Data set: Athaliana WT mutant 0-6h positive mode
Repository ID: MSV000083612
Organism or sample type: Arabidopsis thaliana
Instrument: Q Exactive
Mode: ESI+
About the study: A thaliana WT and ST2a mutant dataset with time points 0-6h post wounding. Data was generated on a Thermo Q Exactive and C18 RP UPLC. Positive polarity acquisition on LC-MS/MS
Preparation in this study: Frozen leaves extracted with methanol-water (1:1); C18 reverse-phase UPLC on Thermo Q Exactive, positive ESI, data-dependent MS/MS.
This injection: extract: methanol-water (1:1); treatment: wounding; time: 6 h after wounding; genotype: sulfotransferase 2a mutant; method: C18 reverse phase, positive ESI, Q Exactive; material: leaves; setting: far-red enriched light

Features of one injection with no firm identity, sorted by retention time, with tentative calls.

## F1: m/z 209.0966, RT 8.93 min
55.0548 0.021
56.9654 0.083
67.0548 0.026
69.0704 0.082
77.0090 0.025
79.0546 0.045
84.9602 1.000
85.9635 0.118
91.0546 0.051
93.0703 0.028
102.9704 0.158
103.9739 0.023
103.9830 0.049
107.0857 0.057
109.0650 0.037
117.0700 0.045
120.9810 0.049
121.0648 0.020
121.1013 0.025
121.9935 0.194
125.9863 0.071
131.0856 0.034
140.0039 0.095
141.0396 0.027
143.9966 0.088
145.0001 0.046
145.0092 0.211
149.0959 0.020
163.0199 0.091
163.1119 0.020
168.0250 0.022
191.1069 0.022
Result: Small ions: 91.0546 C7H7+, 69.0704 C5H9+. Formula: undetermined. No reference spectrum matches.

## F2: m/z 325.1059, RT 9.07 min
91.0546 0.207 "C7H7+"
93.0370 0.143
115.0544 0.160 "C9H7+"
137.0596 0.277 "C8H9O2+"
158.0359 0.203 "C10H6O2+•"
165.0697 0.618 "C13H9+"
166.0776 0.117 "C13H10+•"
176.0619 0.529 "C14H8+•"
177.0697 0.502 "C14H9+"
186.0311 0.374 "C11H6O3+•"
189.0696 0.117 "C15H9+"
193.0646 0.304 "C14H9O+"
194.0724 0.652 "C14H10O+•"
201.0544 0.496 "C12H9O3+"
204.0567 0.175 "C15H8O+•"
205.0645 0.972 "C15H9O+"
221.0594 0.855 "C15H9O2+"
222.0672 0.639 "C15H10O2+•"
233.0594 0.535 "C16H9O2+"
234.0672 0.188
237.0906 0.328
239.0698 0.145
249.0542 0.432
250.0620 0.527
251.0699 0.129 "C16H11O3+"
264.0776 0.248
265.0854 0.820
267.0646 0.113
277.0491 0.147 "C17H9O4+"
278.0568 0.218
279.1012 0.125 "C18H15O3+"
292.0725 0.473
293.0803 0.764
297.1116 0.134
307.0959 1.000
325.1064 0.386 "precursor"
Result: Ion formula C19H17O5+; adduct and structure open.

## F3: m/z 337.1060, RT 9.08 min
137.0596 0.231 "C8H9O2+"
151.0387 0.066 "C8H7O3+"
152.0617 0.055
161.0597 0.074 "C10H9O2+"
177.0697 0.130 "C14H9+"
178.0775 0.310 "C14H10+•"
189.0697 0.275 "C15H9+"
205.0646 0.545 "C15H9O+"
206.0723 0.347 "C15H10O+•"
217.0644 0.094
218.0725 0.072
220.0517 0.075
223.0751 0.070 "C15H11O2+"
233.0594 0.140
234.0673 0.661 "C16H10O2+•"
235.0750 0.102
245.0595 0.125 "C17H9O2+"
246.0675 0.052
249.0907 0.110 "C17H13O2+"
251.0699 0.107 "C16H11O3+"
261.0544 0.124 "C17H9O3+"
262.0621 0.501 "C17H10O3+•"
263.0701 0.086 "C17H11O3+"
273.0541 0.177
277.0855 0.316
279.0647 0.070
287.0700 0.062 "C19H11O3+"
289.0488 0.066
290.0568 0.394
294.0876 0.053
295.0959 0.055
305.0803 1.000
309.1115 0.085
319.0959 0.132
322.0830 0.109
337.1064 0.595 "precursor"
Result: Ion formula C20H17O5+; adduct and structure open.

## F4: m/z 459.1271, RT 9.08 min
91.0546 0.198 "C7H7+"
115.0545 0.130 "C9H7+"
119.0492 0.097 "C8H7O+"
137.0597 0.243 "C8H9O2+"
158.0363 0.145 "C10H6O2+•"
165.0697 0.464 "C13H9+"
166.0776 0.107 "C13H10+•"
173.0596 0.098 "C11H9O2+"
176.0620 0.375 "C14H8+•"
177.0696 0.258 "C14H9+"
186.0310 0.341 "C11H6O3+•"
189.0698 0.130 "C15H9+"
193.0649 0.174 "C14H9O+"
194.0725 0.571 "C14H10O+•"
201.0544 0.499 "C12H9O3+"
204.0571 0.096
205.0646 0.770 "C15H9O+"
221.0594 0.613 "C15H9O2+"
222.0673 0.554 "C15H10O2+•"
233.0595 0.448 "C16H9O2+"
234.0676 0.111 "C16H10O2+•"
237.0908 0.297 "C16H13O2+"
239.0703 0.097 "C15H11O3+"
247.0751 0.095 "C17H11O2+"
249.0542 0.341
250.0622 0.515 "C16H10O3+•"
251.0703 0.105 "C16H11O3+"
264.0776 0.177
265.0856 0.730 "C17H13O3+"
267.0649 0.117 "C16H11O4+"
278.0564 0.161
292.0725 0.406
293.0804 0.793 "C18H13O4+"
297.1123 0.190 "C18H17O4+"
307.0959 1.000
325.1065 0.494
Result: Likely formula C23H22O10 ([M+H]+, ion C23H23O10+).

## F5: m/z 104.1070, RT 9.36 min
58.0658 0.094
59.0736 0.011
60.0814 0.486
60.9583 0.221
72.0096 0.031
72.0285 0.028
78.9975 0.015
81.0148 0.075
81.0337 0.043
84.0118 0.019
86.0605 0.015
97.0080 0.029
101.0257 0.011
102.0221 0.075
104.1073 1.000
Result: Losses from the precursor: C2H6O to 58.0658. Small ions: 60.0814 C3H10N+, 58.0658 C3H8N+. Formula: undetermined. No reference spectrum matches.

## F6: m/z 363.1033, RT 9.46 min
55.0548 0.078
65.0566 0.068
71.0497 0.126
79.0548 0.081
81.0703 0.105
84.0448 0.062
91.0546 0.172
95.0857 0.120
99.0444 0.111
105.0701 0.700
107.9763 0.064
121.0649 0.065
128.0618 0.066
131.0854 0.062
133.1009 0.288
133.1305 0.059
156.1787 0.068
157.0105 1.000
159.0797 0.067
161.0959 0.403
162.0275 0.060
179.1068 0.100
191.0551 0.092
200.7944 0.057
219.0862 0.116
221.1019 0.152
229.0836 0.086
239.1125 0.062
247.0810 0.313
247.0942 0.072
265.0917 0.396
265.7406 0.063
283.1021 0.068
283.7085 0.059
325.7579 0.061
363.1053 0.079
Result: Small ions: 133.1009 C10H13+, 131.0854 C10H11+, 121.0649 C8H9O+, 105.0701 C8H9+, 99.0444 C5H7O2+, 95.0857 C7H11+, 91.0546 C7H7+, 84.0448 C4H6NO+, 81.0703 C6H9+, 79.0548 C6H7+, 71.0497 C4H7O+, 55.0548 C4H7+. Candidate ion formulas, none certain: C16H20NaO8+ (97% of fragment height). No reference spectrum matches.

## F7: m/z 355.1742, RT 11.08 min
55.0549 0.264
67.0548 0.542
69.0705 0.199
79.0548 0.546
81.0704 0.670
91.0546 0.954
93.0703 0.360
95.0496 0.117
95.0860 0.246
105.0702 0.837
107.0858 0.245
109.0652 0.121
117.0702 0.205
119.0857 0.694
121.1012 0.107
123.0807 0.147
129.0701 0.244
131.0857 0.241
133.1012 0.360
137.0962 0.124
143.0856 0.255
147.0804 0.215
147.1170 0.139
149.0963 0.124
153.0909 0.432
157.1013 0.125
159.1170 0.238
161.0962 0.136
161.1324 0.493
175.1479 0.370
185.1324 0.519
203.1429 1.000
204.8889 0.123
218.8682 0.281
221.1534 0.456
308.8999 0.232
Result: Candidate ion formulas, none certain: C18H27O7+ (96% of fragment height). If right, neutral C18H26O7, [M+H]+. Under C18H27O7+: fragments: 221.1534 C14H21O2+, 203.1429 C14H19O+, 185.1324 C14H17+, 175.1479 C13H19+, 161.1324 C12H17+, 161.0962 C11H13O+, 159.1170 C12H15+, 157.1013 C12H13+, 153.0909 C9H13O2+, 149.0963 C10H13O+, 147.1170 C11H15+, 147.0804 C10H11O+, 143.0856 C11H11+, 137.0962 C9H13O+, 133.1012 C10H13+, 131.0857 C10H11+, 129.0701 C10H9+, 123.0807 C8H11O+, 121.1012 C9H13+, 119.0857 C9H11+, 117.0702 C9H9+, 109.0652 C7H9O+, 107.0858 C8H11+, 105.0702 C8H9+, 95.0860 C7H11+, 95.0496 C6H7O+, 93.0703 C7H9+, 91.0546 C7H7+, 81.0704 C6H9+, 79.0548 C6H7+, 69.0705 C5H9+, 67.0548 C5H7+, 55.0549 C4H7+. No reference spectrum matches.

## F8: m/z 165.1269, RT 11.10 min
55.0548 0.047 "C4H7+"
56.9654 0.027
67.0548 0.045 "C5H7+"
69.0705 0.029
79.0547 0.025
81.0703 0.063 "C6H9+"
82.0143 0.025
83.0151 0.066
91.0546 0.040
93.0703 0.032
95.0496 1.000 "C6H7O+"
95.0859 0.049 "C7H11+"
100.0248 0.180
101.0255 0.423
101.0281 0.054
105.0702 0.031
107.0858 0.063 "C8H11+"
109.0651 0.159 "C7H9O+"
118.0350 0.061
119.0358 0.137
119.0858 0.032
124.0411 0.076
137.0960 0.023
137.1324 0.021
142.0254 0.239
142.0519 0.022
147.1168 0.063 "C11H15+"
165.1273 0.718 "precursor"
Result: Likely formula C11H16O ([M+H]+, ion C11H17O+).

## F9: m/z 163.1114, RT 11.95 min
55.0548 0.105 "C4H7+"
57.0705 0.089 "C4H9+"
69.0341 0.091 "C4H5O+"
69.0704 0.046 "C5H9+"
79.0547 0.169 "C6H7+"
81.0704 0.051 "C6H9+"
89.0601 0.088
91.0546 0.326 "C7H7+"
93.0703 0.311 "C7H9+"
95.0495 0.097 "C6H7O+"
100.0247 0.164
103.0545 0.071 "C8H7+"
105.0451 0.036
105.0701 0.345 "C8H9+"
107.0494 0.069 "C7H7O+"
107.0858 0.700 "C8H11+"
109.0651 0.064 "C7H9O+"
115.0544 0.043 "C9H7+"
117.0700 0.064 "C9H9+"
118.0351 0.051
119.0858 0.145 "C9H11+"
121.0649 0.061 "C8H9O+"
121.1013 0.234 "C9H13+"
122.0195 0.056
123.0405 0.057
123.0805 0.063 "C8H11O+"
129.0699 0.045 "C10H9+"
130.0778 0.063
133.0648 0.035
135.0806 0.140 "C9H11O+"
135.1168 0.540 "C10H15+"
138.0343 0.090
139.9820 0.037
140.0297 0.925
145.1011 0.324 "C11H13+"
163.1116 1.000 "precursor"
Result: Ion formula C11H15O+; adduct and structure open.

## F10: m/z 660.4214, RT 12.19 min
53.0393 0.074 "C4H5+"
55.0549 0.666 "C4H7+"
57.0342 0.082 "C3H5O+"
57.0705 0.076 "C4H9+"
67.0548 1.000 "C5H7+"
69.0705 0.554 "C5H9+"
79.0548 0.696 "C6H7+"
81.0704 0.912 "C6H9+"
83.0860 0.493 "C6H11+"
85.0655 0.112 "C5H9O+"
91.0547 0.371 "C7H7+"
93.0703 0.525 "C7H9+"
95.0497 0.168 "C6H7O+"
95.0858 0.565 "C7H11+"
97.0653 0.199 "C6H9O+"
97.1016 0.100 "C7H13+"
98.9845 0.182 "H4O4P+"
105.0702 0.188 "C8H9+"
107.0858 0.389 "C8H11+"
109.1016 0.151 "C8H13+"
111.0807 0.098 "C7H11O+"
119.0857 0.192 "C9H11+"
121.1014 0.246 "C9H13+"
125.0002 0.085 "C2H6O4P+"
131.0854 0.073 "C10H11+"
147.1170 0.106 "C11H15+"
149.1324 0.398 "C11H17+"
167.1428 0.330 "C11H19O+"
184.0734 0.267 "C5H15NO4P+"
205.8704 0.079
228.1959 0.238 "C13H26NO2+"
241.1793 0.457
261.2214 0.099 "C18H29O+"
354.0533 0.075
519.4040 0.667 "C32H55O5+"
648.3956 0.077
Result: Tentative composition C34H63NO9P+.

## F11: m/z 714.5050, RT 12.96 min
55.0549 0.266 "C4H7+"
57.0705 0.428 "C4H9+"
65.0392 0.081 "C5H5+"
67.0548 0.913 "C5H7+"
69.0704 0.222 "C5H9+"
71.0861 0.338 "C5H11+"
79.0547 0.595 "C6H7+"
81.0704 0.836 "C6H9+"
83.0860 0.239 "C6H11+"
85.1017 0.211 "C6H13+"
91.0547 0.377 "C7H7+"
93.0702 0.506 "C7H9+"
95.0494 0.129 "C6H7O+"
95.0859 0.589 "C7H11+"
97.1017 0.121 "C7H13+"
98.9845 0.104 "H4O4P+"
105.0701 0.166 "C8H9+"
107.0857 0.223 "C8H11+"
109.1014 0.268 "C8H13+"
113.1135 0.061
119.0856 0.080 "C9H11+"
120.0515 0.059
121.1013 0.239 "C9H13+"
123.1170 0.109 "C9H15+"
131.0855 0.087 "C10H11+"
133.1012 0.129 "C10H13+"
135.1168 0.162 "C10H15+"
147.1164 0.064 "C11H15+"
149.1328 0.060 "C11H17+"
173.1322 0.088 "C13H17+"
184.0734 0.133 "C5H15NO4P+"
239.2364 0.106
261.2210 0.067 "C18H29O+"
282.2780 0.079
313.2738 0.074 "C19H37O3+"
573.4869 1.000
Result: Ion formula C39H73NO8P+; adduct and structure open.

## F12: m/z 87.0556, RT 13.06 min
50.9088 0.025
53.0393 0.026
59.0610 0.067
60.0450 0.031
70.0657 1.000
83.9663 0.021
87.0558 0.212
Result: Small ions: 59.0610 C2H7N2+. Formula: undetermined. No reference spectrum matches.

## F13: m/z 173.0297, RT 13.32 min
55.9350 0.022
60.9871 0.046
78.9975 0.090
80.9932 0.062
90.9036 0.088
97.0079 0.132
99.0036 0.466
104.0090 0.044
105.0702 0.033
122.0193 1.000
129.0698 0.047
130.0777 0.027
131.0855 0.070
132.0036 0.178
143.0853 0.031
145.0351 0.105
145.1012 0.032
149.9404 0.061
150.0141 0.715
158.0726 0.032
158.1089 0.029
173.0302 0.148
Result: Losses from the precursor: CO to 145.0351. Formula: undetermined. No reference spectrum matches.

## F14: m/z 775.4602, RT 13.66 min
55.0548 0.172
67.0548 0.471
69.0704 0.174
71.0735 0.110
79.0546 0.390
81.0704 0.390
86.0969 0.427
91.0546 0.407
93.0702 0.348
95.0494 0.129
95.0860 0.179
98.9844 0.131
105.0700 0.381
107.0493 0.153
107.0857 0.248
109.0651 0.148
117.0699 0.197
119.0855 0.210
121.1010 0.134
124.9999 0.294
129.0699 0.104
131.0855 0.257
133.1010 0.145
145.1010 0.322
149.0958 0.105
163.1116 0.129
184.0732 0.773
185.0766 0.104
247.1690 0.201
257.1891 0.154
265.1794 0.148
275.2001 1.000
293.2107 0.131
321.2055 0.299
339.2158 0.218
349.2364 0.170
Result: Small ions: 145.1010 C11H13+, 133.1010 C10H13+, 131.0855 C10H11+, 129.0699 C10H9+, 121.1010 C9H13+, 119.0855 C9H11+, 117.0699 C9H9+, 109.0651 C7H9O+, 107.0857 C8H11+, 107.0493 C7H7O+, 105.0700 C8H9+, 95.0860 C7H11+, 95.0494 C6H7O+, 93.0702 C7H9+, 91.0546 C7H7+, 86.0969 C5H12N+, 81.0704 C6H9+, 79.0546 C6H7+, 69.0704 C5H9+, 67.0548 C5H7+, 55.0548 C4H7+. Formula: undetermined. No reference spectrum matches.

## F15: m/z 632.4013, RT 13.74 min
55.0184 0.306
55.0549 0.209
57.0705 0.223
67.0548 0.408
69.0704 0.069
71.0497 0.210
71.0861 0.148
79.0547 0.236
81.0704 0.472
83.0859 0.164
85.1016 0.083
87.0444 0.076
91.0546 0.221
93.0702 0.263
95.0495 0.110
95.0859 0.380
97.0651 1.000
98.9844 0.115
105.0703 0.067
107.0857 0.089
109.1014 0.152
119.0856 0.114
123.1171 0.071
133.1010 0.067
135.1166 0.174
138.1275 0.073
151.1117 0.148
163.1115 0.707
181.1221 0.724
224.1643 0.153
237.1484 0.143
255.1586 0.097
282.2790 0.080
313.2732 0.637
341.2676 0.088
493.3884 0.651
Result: Small ions: 138.1275 C9H16N+, 135.1166 C10H15+, 133.1010 C10H13+, 123.1171 C9H15+, 119.0856 C9H11+, 109.1014 C8H13+, 107.0857 C8H11+, 105.0703 C8H9+, 97.0651 C6H9O+, 95.0859 C7H11+, 95.0495 C6H7O+, 93.0702 C7H9+, 91.0546 C7H7+, 87.0444 C4H7O2+, 85.1016 C6H13+, 83.0859 C6H11+, 81.0704 C6H9+, 79.0547 C6H7+, 71.0861 C5H11+, 71.0497 C4H7O+, 69.0704 C5H9+, 67.0548 C5H7+, 57.0705 C4H9+, 55.0549 C4H7+, 55.0184 C3H3O+. Formula: undetermined. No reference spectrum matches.

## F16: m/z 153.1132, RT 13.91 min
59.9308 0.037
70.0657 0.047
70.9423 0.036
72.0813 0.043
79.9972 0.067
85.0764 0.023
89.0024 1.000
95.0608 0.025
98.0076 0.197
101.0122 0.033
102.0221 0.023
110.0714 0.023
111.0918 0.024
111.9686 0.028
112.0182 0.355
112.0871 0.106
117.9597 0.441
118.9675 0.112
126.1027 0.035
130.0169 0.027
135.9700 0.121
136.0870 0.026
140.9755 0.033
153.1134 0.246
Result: Tentative composition C7H13N4+. Much of the strong signal is not assigned to this ion.
